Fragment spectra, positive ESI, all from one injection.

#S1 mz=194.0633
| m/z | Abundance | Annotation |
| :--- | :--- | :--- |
| 176.0527 | 100 | C10H10NS+ (H2O lost) |
| 179.0852 | 6 |  |
What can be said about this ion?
Best ion formula, uncertain: C10H12NOS+. Confidence 0.71. Elutes at 574 s.

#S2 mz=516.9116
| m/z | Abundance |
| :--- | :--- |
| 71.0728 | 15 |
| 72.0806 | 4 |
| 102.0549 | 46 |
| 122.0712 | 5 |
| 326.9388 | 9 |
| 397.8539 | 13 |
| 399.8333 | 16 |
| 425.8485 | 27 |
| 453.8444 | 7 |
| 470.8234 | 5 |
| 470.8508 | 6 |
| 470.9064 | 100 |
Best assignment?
Likely inorganic or metal-containing ion. Confidence 0.80. Elutes at 428 s.

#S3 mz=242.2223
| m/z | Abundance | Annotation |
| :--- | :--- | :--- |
| 69.0696 | 4 | C5H9+ |
| 81.0695 | 25 | C6H9+ |
| 88.0866 | 55 | C3H10N3+ |
| 95.0851 | 6 | C7H11+ |
| 106.0859 | 6 |  |
| 137.1321 | 8 | C10H17+ |
| 160.1079 | 6 |  |
| 174.1486 | 3 |  |
| 182.0805 | 4 |  |
| 192.0655 | 4 |  |
| 210.0756 | 16 |  |
| 224.1277 | 5 |  |
| 224.2118 | 2 | C13H26N3+ (H2O lost) |
| 242.2223 | 100 | precursor |
Which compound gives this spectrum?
Best ion formula, uncertain: C13H28N3O+. Confidence 0.78. Elutes at 304 s.

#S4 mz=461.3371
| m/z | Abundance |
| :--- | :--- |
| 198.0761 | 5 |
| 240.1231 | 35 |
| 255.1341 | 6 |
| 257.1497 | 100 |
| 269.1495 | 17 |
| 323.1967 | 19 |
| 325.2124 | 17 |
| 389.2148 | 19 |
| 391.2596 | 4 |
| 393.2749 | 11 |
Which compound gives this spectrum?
Mass differences fit C5H8 to 393.2749. Candidate ion formulas, none certain: C27H45N2O4+ (score 0.90, explains 81%). If right, neutral C27H44N2O4, [M+H]+. If C27H45N2O4+: fragment formulas: 393.2749 C22H37N2O4+, 391.2596 C22H35N2O4+, 325.2124 C17H29N2O4+, 323.1967 C17H27N2O4+, 269.1495 C13H21N2O4+, 257.1497 C12H21N2O4+, 255.1341 C12H19N2O4+, 240.1231 C12H18NO4+, 198.0761 C9H12NO4+. Elutes at 642 s.

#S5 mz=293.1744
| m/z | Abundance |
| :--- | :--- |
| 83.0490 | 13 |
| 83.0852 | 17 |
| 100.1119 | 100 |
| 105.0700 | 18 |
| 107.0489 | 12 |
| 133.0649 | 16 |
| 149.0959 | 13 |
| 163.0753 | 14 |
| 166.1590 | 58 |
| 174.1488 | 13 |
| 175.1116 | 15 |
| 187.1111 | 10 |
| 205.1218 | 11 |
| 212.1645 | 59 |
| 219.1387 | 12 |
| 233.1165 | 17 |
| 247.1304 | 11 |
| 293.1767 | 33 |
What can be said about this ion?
Best ion formula, uncertain: C17H25O4+. Elutes at 678 s.

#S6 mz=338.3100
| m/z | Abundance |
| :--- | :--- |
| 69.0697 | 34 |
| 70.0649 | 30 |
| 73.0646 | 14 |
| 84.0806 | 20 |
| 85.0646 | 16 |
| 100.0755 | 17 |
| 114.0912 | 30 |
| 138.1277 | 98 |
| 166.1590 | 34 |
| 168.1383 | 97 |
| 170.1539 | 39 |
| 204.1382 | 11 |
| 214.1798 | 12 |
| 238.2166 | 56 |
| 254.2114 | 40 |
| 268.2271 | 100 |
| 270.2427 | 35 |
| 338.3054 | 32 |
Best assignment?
Small ions: 138.1277 C9H16N+, 114.0912 C6H12NO+, 100.0755 C5H10NO+, 85.0646 C5H9O+, 84.0806 C5H10N+, 73.0646 C4H9O+, 70.0649 C4H8N+, 69.0697 C5H9+. Elutes at 648 s.

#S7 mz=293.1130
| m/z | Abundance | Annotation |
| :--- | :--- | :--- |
| 147.0918 | 100 | C9H11N2+ |
| 261.1235 | 18 |  |
| 275.1396 | 6 |  |
| 293.1138 | 5 | precursor |
What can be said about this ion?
Best ion formula, uncertain: C14H17N2O5+. Confidence 0.69. Elutes at 214 s.

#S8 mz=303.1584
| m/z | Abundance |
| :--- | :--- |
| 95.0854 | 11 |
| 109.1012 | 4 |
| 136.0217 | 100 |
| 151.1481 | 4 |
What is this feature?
Best ion formula, uncertain: C18H23O4+. This ion alone may not settle the call. Much of the strong signal is not assigned to this ion. Elutes at 630 s.

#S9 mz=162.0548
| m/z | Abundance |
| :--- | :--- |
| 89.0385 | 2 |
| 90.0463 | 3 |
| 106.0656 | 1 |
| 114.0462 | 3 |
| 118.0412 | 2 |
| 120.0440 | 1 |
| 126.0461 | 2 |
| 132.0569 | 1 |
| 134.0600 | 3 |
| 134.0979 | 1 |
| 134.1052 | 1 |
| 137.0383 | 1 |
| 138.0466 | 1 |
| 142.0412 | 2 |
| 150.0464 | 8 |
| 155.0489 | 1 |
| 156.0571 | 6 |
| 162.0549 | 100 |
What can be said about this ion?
Composition C9H8NO2+; not identified further. Elutes at 375 s.

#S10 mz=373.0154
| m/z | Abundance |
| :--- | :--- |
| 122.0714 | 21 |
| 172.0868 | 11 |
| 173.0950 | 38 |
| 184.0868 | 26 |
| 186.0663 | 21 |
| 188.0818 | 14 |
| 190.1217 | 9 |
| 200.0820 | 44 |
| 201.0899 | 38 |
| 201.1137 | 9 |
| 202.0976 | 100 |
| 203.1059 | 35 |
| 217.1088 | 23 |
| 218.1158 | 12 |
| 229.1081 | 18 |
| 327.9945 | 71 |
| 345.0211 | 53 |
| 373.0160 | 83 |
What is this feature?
Mass differences fit CO to 345.0211, CH3NO to 327.9945. Small ions: 172.0868 C10H10N3+, 122.0714 C6H8N3+. Elutes at 257 s.

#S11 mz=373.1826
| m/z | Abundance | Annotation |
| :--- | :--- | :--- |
| 217.1049 | 36 | C8H18NaO5+ |
| 301.1624 | 100 | C13H26NaO6+ (C3H4O2 lost) |
| 373.1844 | 70 | precursor |
Annotation?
Best ion formula, uncertain: C16H30NaO8+. Confidence 0.57. Elutes at 647 s.

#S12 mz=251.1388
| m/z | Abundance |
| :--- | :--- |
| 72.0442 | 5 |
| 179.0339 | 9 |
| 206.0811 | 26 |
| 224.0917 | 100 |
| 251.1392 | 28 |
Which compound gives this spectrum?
Probably not a sample metabolite as such: calcium adduct ion, CaC7H23N4O3+. Confidence 0.57. Elutes at 300 s.

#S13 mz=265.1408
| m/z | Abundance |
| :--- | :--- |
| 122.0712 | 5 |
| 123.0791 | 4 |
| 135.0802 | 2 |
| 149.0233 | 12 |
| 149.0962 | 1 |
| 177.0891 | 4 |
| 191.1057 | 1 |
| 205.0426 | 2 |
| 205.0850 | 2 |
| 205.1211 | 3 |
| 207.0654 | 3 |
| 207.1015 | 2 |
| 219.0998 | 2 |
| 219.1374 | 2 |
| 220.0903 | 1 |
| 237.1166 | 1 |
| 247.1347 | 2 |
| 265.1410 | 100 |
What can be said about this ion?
Best ion formula, uncertain: C13H22NaO4+. This spectrum alone may not be enough to confirm it. Elutes at 481 s.

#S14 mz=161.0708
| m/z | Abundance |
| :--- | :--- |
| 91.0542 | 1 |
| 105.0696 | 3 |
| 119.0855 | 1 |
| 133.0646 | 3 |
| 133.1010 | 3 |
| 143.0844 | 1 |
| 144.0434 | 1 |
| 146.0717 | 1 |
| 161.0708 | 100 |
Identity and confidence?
Ion C9H9N2O+, likely [M+H]+ of C9H8N2O; structure open. Elutes at 237 s.

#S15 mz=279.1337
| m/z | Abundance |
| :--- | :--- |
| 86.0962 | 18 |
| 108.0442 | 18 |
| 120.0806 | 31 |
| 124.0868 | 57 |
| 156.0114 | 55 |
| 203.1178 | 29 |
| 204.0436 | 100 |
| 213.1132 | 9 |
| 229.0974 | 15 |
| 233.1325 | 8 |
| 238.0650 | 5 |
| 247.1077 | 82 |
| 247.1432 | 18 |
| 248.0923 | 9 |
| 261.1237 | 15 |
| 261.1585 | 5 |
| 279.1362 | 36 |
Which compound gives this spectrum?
Best ion formula, uncertain: C14H19N2O4+. This spectrum alone may not be enough to confirm it. Elutes at 250 s.

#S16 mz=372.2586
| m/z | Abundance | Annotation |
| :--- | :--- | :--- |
| 71.9968 | 10 |  |
| 86.0962 | 13 |  |
| 89.0594 | 99 | C4H9O2+ |
| 106.1127 | 9 |  |
| 122.0712 | 18 |  |
| 123.0792 | 15 |  |
| 133.0857 | 63 | C6H13O3+ |
| 177.1124 | 9 | C8H17O4+ |
| 180.8251 | 10 |  |
| 185.1645 | 66 |  |
| 186.1683 | 20 |  |
| 201.1391 | 15 |  |
| 222.1843 | 10 | C14H24NO+ |
| 233.8241 | 10 |  |
| 354.1438 | 10 |  |
| 354.1796 | 20 |  |
| 365.7762 | 9 |  |
| 372.2581 | 100 | precursor |
What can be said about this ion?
Ion C16H38NO8+, likely [M+NH4]+ of C16H34O8; structure open. Class: Organooxygen compounds. A better scan would help confirm this. Confidence 0.92. Elutes at 272 s.
Structure candidates for C16H34O8 [M+NH4]+, most likely first: CCOCCOCCOCCOCCOCCOCCOCCO, p=29%; not listed, p=71%

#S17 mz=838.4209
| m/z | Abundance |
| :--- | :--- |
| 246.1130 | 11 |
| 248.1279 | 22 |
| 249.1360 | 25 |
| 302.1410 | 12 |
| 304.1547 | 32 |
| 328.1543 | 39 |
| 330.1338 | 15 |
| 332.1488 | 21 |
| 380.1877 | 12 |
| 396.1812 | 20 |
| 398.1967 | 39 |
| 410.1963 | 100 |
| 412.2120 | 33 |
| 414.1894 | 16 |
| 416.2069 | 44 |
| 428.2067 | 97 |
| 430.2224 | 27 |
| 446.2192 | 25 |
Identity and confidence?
Unknown. Elutes at 369 s.

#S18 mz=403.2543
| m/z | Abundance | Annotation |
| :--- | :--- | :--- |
| 72.0804 | 6 | C4H10N+ |
| 83.0600 | 5 | C4H7N2+ |
| 84.0441 | 11 | C4H6NO+ |
| 101.0705 | 18 | C4H9N2O+ |
| 118.0860 | 18 | C5H12NO2+ |
| 122.0712 | 6 | C6H8N3+ |
| 123.0803 | 7 | C8H11O+ |
| 140.1069 | 21 | C8H14NO+ |
| 158.1172 | 10 | C8H16NO2+ |
| 182.1288 | 7 | C9H16N3O+ |
| 183.1126 | 64 | C9H15N2O2+ |
| 211.1076 | 5 | C10H15N2O3+ |
| 228.1339 | 100 | C10H18N3O3+ |
| 229.1179 | 58 | C10H17N2O4+ |
| 246.1441 | 5 | C10H20N3O4+ |
| 251.1387 | 12 |  |
| 268.1661 | 6 | C13H22N3O3+ |
What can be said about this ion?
Best ion formula, uncertain: C18H35N4O6+. Confidence 0.51. Elutes at 194 s.

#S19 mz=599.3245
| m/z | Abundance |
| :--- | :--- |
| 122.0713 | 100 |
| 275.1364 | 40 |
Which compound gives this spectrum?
Composition C25H52NaO14+; not identified further. This ion alone may not settle the call. Elutes at 385 s.

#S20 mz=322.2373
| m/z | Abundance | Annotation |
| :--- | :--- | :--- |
| 95.0853 | 13 | C7H11+ |
| 100.0755 | 20 | C5H10NO+ |
| 117.1021 | 49 |  |
| 118.1053 | 15 |  |
| 145.1010 | 12 | C11H13+ |
| 164.1070 | 40 | C10H14NO+ |
| 182.1178 | 15 | C10H16NO2+ |
| 185.1650 | 12 |  |
| 186.1685 | 11 |  |
| 236.1638 | 14 | C14H22NO2+ (C5H10O lost) |
| 244.0969 | 14 |  |
| 254.2325 | 14 |  |
| 276.2321 | 33 | C18H30NO+ (CH2O2 lost) |
| 286.2162 | 43 | C19H28NO+ (2 H2O lost) |
| 304.1602 | 13 |  |
| 304.1996 | 12 |  |
| 304.2281 | 56 |  |
| 322.2391 | 100 | precursor |
What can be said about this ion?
Composition C19H32NO3+; not identified further. Confidence 1.00. Elutes at 486 s.

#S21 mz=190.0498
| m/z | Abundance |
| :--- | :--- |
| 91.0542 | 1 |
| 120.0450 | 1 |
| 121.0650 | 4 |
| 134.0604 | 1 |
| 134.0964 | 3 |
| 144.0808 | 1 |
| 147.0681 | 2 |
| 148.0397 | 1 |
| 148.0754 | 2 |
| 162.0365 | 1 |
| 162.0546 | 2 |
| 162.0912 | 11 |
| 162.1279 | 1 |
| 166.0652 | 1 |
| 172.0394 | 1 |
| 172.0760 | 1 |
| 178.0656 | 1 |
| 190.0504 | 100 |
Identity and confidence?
Best ion formula, uncertain: C10H8NO3+. Elutes at 363 s.

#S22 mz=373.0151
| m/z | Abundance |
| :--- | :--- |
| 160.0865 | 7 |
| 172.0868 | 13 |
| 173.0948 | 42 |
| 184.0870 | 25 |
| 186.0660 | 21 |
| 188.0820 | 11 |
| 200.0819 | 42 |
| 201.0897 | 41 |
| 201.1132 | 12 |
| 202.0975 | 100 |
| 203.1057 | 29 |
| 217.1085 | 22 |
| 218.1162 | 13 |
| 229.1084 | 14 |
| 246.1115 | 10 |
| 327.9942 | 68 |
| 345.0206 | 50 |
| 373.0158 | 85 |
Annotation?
Mass differences fit CO to 345.0206, CH3NO to 327.9942. Small ions: 172.0868 C10H10N3+, 160.0865 C9H10N3+. Elutes at 279 s.

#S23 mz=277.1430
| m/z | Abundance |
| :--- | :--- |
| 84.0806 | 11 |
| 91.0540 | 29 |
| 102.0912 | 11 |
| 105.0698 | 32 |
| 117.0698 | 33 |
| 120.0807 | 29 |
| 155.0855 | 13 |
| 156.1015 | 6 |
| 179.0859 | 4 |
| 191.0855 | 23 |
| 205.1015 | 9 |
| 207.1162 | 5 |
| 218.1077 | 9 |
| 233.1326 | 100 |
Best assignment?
Small ions: 156.1015 C8H14NO2+, 155.0855 C12H11+, 120.0807 C8H10N+, 117.0698 C9H9+, 105.0698 C8H9+, 102.0912 C5H12NO+, 91.0540 C7H7+, 84.0806 C5H10N+. Elutes at 633 s.

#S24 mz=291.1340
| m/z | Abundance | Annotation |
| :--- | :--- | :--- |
| 124.0758 | 5 | C7H10NO+ |
| 138.0915 | 10 | C8H12NO+ |
| 140.0708 | 8 | C7H10NO2+ |
| 154.0500 | 14 | C7H8NO3+ |
| 200.1073 | 5 | C13H14NO+ (C2H5NO3 lost) |
| 228.1023 | 31 | C14H14NO2+ (CH5NO2 lost) |
| 231.1157 | 6 |  |
| 242.1053 | 13 | C14H14N2O2+• |
| 243.1132 | 12 | C14H15N2O2+ (CH4O2 lost) |
| 244.1211 | 5 | C14H16N2O2+• |
| 245.1294 | 20 |  |
| 246.1127 | 21 | C14H16NO3+ (CH3NO lost) |
| 255.1133 | 9 | C15H15N2O2+ (2 H2O lost) |
| 256.0969 | 5 | C15H14NO3+ (H2O + NH3 lost) |
| 261.1237 | 5 | C14H17N2O3+ (CH2O lost) |
| 273.1241 | 22 |  |
| 274.1078 | 14 | C15H16NO4+ (NH3 lost) |
| 291.1324 | 100 | precursor |
What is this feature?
Ion C15H19N2O4+, likely [M+H]+ of C15H18N2O4; structure open. Confidence 0.81. Elutes at 438 s.

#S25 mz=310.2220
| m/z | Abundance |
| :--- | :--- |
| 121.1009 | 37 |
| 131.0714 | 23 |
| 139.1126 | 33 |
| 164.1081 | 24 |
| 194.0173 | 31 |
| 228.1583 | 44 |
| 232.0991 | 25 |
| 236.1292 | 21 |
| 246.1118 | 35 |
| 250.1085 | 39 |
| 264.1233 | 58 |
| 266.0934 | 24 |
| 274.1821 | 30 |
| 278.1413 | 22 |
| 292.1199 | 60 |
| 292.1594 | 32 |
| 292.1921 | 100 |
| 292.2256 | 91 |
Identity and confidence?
No annotation. Elutes at 405 s.

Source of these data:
Source given for the study: environmental samples
MS platform: Q Exactive
Preparation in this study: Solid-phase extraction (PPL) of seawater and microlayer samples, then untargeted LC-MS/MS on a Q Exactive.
Setting: seaspray mesocosm
Extract: solid-phase extraction (PPL)
Material: total organic matter
Title: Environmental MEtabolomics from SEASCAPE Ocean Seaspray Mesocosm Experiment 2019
